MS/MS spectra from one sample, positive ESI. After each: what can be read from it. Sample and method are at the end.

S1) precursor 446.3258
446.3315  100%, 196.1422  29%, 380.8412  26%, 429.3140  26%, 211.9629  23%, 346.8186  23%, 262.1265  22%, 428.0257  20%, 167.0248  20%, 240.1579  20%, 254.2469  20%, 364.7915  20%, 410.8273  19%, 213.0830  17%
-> Tentative composition C27H44NO4+. Much of the strong signal is not assigned to this ion. tR 6.7 min.

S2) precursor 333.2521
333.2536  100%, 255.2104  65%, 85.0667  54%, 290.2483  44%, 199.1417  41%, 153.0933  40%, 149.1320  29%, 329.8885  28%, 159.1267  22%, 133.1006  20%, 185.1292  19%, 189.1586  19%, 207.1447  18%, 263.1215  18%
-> Neutral losses: HNCO to 290.2483. Low-mass fragments fit 85.0667 C5H9O+. Tentative formulas, best first: C20H33N2O2+ (score 0.50, explains 53%). tR 5.1 min.

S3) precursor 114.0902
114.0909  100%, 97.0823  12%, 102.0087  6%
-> Composition C6H12NO+; not identified further. This scan alone may not settle the call. tR 9.1 min.

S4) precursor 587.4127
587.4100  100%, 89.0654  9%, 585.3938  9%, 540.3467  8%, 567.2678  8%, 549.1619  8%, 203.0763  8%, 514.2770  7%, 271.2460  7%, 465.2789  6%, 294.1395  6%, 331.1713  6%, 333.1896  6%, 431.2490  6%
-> Tentative composition C30H60NaO9+. Another ion of the same compound would help confirm this. tR 7.5 min.

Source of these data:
Organism or sample type: Homo sapiens
Acquired on: maXis
Study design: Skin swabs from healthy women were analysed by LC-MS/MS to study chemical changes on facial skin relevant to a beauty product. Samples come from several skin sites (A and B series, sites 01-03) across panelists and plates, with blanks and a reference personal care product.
Material: facial skin swab
Extract: ethanol-water 1:1
Clinical group: healthy
Method: C18 reverse phase, ESI positive, maXis
Data set: Shiseido skin samples
